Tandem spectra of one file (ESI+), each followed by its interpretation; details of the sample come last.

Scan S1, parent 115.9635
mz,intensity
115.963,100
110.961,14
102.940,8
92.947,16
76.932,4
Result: Reads as inorganic or metal-containing ion. Confidence 0.80. Eluted at 9.5 min.

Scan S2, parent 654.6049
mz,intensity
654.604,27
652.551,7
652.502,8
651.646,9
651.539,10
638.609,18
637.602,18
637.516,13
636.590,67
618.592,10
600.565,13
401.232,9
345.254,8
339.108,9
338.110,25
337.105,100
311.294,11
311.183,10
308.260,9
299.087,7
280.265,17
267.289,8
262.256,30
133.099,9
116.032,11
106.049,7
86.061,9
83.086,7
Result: Ion formula probably C40H80NO5+. Eluted at 9.4 min.

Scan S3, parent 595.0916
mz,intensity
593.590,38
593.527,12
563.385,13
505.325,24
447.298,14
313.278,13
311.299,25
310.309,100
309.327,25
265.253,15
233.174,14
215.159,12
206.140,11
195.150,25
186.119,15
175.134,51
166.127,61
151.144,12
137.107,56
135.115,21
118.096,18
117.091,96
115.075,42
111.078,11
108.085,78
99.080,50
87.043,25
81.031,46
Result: Small ions: 137.107 C8H13N2+, 117.091 C6H13O2+, 115.075 C6H11O2+. Eluted at 9.4 min.

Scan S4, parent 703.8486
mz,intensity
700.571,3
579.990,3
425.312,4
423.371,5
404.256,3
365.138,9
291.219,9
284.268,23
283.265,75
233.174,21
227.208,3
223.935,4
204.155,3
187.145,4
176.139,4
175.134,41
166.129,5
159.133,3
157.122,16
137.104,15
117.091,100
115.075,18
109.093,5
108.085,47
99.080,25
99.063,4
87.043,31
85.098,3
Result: Small ions: 157.122 C9H17O2+, 117.091 C6H13O2+, 115.075 C6H11O2+, 99.080 C6H11O+. Eluted at 9.5 min.

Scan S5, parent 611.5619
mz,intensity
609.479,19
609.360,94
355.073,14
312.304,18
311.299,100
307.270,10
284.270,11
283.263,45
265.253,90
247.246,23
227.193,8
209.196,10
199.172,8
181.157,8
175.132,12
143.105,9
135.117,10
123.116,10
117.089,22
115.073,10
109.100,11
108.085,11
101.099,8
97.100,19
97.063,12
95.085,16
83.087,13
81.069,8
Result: Ion formula probably C38H75O5+. Some main peaks are unassigned, so the spectrum may be mixed. Eluted at 9.5 min.

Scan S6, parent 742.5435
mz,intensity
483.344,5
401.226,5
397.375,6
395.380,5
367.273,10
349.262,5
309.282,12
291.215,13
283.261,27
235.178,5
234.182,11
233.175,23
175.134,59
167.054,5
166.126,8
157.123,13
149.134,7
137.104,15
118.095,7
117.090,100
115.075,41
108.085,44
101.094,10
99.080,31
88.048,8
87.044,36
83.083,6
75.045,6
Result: Small ions: 115.075 C6H11O2+, 99.080 C6H11O+, 87.044 C4H7O2+. Eluted at 9.5 min.

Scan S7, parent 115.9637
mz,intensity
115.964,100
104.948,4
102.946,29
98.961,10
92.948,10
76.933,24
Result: Reads as inorganic or metal-containing ion. Confidence 0.65. Eluted at 9.5 min.

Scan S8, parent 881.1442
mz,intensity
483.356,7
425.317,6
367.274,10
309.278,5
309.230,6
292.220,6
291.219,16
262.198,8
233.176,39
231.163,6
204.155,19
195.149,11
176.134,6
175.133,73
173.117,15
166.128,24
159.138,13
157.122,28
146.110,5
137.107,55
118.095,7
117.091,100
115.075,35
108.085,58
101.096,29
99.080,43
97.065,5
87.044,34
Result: Small ions: 173.117 C9H17O3+, 159.138 C9H19O2+, 157.122 C9H17O2+, 137.107 C8H13N2+, 115.075 C6H11O2+, 101.096 C6H13O+, 99.080 C6H11O+, 87.044 C4H7O2+. Eluted at 9.4 min.

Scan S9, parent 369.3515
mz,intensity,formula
369.352,100,precursor
259.242,12,C19H31+
257.230,10,
243.207,9,
233.230,7,
229.192,6,
217.196,8,
215.181,12,
205.193,6,
175.148,19,C13H19+
161.132,41,C12H17+
159.119,7,
151.147,7,C11H19+
149.134,14,
147.117,47,C11H15+
135.117,19,C10H15+
133.102,6,C10H13+
123.115,10,
121.101,13,C9H13+
119.086,8,
111.116,10,C8H15+
109.102,16,C8H13+
107.085,8,C8H11+
105.069,10,
97.102,11,
95.085,24,C7H11+
83.085,12,C6H11+
81.069,15,C6H9+
Result: Tentatively 5-beta-cholestan-3-beta,6-beta-diol, CC(C)CCCC(C)C1CCC2C3CC(O)C4CC(O)CCC4(C)C3CCC12C or a related isomer (C27H48O2, [M+H-2H2O]+). Class: Steroids and steroid derivatives. Confidence 0.61. Eluted at 9.5 min.
Candidates, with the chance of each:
14% Cholestan-3-One, CC(C)CCCC(C)C1CCC2C3CCC4CC(=O)CCC4(C)C3CCC12C as [M+H-H2O]+
5% 5-beta-cholestan-3-beta,6-beta-diol, CC(C)CCCC(C)C1CCC2C3CC(O)C4CC(O)CCC4(C)C3CCC12C as [M+H-2H2O]+
5% CC(C)CCCC(C)C1CCC2C3CCC4CC(O)CC(O)C4(C)C3CCC12C as [M+H-2H2O]+
3% 5alpha-Hydroxycholesterol, CC(C)CCCC(C)C1CCC2C3CCC4(O)CC(O)CCC4(C)C3CCC12C as [M+H-2H2O]+
3% 5beta-cholestane-3alpha,7alpha-diol, CC(C)CCCC(C)C1CCC2C3C(O)CC4CC(O)CCC4(C)C3CCC12C as [M+H-2H2O]+
70% none of these

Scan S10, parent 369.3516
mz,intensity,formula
369.352,100,precursor
287.272,6,C21H35+ loss of C6H10
259.242,7,C19H31+
257.225,6,
243.209,8,C18H27+
233.225,6,C17H29+
215.180,11,C16H23+
203.179,5,C15H23+
193.198,5,
189.167,7,
175.149,14,
163.148,5,C12H19+
161.132,31,C12H17+
149.133,15,C11H17+
147.116,41,C11H15+
135.116,17,C10H15+
133.100,8,C10H13+
123.117,12,C9H15+
121.101,6,C9H13+
119.085,11,C9H11+
109.101,23,C8H13+
107.085,7,C8H11+
105.069,6,C8H9+
97.101,7,C7H13+
95.085,19,C7H11+
91.055,5,C7H7+
83.086,7,C6H11+
81.069,13,C6H9+
Result: Tentatively 5-beta-cholestan-3-beta,6-beta-diol, CC(C)CCCC(C)C1CCC2C3CC(O)C4CC(O)CCC4(C)C3CCC12C or a related isomer (C27H48O2, [M+H-2H2O]+). Class: Steroids and steroid derivatives. Confidence 0.68. Eluted at 9.5 min.
Candidates, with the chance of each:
30% Cholesterol, CC(C)CCCC(C)C1CCC2C3CC=C4CC(O)CCC4(C)C3CCC12C as [M+H-H2O]+
5% 5-beta-cholestan-3-beta,6-beta-diol, CC(C)CCCC(C)C1CCC2C3CC(O)C4CC(O)CCC4(C)C3CCC12C as [M+H-2H2O]+
65% none of these

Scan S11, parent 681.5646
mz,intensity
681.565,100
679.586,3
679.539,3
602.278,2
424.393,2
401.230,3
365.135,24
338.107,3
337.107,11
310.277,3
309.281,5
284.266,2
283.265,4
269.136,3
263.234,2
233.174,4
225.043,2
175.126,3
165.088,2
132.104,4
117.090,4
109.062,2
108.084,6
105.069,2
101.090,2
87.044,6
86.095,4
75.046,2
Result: Small ions: 87.044 C4H7O2+. Eluted at 9.6 min.

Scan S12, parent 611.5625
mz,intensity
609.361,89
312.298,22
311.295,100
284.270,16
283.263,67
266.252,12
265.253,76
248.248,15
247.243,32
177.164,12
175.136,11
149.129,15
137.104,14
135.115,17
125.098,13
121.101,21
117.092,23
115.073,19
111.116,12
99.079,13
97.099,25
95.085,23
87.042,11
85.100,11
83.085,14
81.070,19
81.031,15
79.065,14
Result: Ion formula probably C38H75O5+. Eluted at 9.5 min.

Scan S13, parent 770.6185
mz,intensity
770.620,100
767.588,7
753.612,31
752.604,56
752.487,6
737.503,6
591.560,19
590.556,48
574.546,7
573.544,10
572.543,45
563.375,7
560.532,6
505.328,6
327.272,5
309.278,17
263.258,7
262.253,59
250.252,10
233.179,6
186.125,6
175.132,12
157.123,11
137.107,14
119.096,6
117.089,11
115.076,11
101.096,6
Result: Small ions: 137.107 C8H13N2+, 115.076 C6H11O2+, 101.096 C6H13O+. Eluted at 9.4 min.

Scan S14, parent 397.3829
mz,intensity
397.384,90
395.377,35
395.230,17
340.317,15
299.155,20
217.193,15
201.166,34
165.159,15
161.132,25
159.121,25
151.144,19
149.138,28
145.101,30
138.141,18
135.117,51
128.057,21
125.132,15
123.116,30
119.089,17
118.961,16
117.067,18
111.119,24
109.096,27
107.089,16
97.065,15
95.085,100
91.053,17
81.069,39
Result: Ion formula C29H49+; adduct and structure open. Eluted at 9.5 min.

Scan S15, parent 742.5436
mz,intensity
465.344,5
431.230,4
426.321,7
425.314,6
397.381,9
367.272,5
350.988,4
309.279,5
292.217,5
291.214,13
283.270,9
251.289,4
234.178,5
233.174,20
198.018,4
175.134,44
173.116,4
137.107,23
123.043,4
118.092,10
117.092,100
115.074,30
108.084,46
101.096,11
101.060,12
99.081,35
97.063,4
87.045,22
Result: Small ions: 137.107 C8H13N2+, 101.096 C6H13O+, 99.081 C6H11O+. Eluted at 9.5 min.

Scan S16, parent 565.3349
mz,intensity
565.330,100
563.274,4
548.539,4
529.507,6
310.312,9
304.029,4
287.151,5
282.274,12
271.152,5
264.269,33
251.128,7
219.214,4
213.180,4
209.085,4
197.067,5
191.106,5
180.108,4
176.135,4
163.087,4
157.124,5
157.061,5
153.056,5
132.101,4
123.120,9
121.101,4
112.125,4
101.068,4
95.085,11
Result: Small ions: 121.101 C9H13+, 95.085 C7H11+. Eluted at 9.5 min.

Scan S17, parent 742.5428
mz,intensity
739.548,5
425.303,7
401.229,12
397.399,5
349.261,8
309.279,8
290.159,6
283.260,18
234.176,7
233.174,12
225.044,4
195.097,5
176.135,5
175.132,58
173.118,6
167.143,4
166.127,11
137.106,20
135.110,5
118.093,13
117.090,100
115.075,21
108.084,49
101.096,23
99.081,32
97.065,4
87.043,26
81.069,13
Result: Small ions: 117.090 C6H13O2+, 115.075 C6H11O2+, 101.096 C6H13O+, 99.081 C6H11O+, 81.069 C6H9+. Eluted at 9.5 min.

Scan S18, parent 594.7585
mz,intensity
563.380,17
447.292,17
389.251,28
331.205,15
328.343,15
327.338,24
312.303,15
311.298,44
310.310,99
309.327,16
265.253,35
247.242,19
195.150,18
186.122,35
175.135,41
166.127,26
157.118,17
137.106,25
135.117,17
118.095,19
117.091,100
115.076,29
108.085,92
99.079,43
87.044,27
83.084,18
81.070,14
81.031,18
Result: Small ions: 135.117 C10H15+, 117.091 C6H13O2+, 87.044 C4H7O2+, 81.070 C6H9+. Eluted at 9.4 min.

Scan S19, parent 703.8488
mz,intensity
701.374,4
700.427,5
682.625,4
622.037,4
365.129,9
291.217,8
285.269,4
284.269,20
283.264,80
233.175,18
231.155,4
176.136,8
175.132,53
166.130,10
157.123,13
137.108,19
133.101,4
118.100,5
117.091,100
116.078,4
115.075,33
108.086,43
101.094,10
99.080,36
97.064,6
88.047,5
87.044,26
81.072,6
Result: Small ions: 137.108 C8H13N2+, 117.091 C6H13O2+, 115.075 C6H11O2+, 99.080 C6H11O+, 87.044 C4H7O2+. Eluted at 9.5 min.

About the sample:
Source: Homo sapiens
MS platform: maXis
Study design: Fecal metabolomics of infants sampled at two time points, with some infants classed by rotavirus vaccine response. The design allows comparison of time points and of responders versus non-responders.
Sample: material: stool; extract: ethanol extraction; recent antibiotic use: <6 months
Project: CMI - UVA Fecal Metabolomics 10.11.2018
Keywords: CMI, GNPS, Fecal, Metabolomics
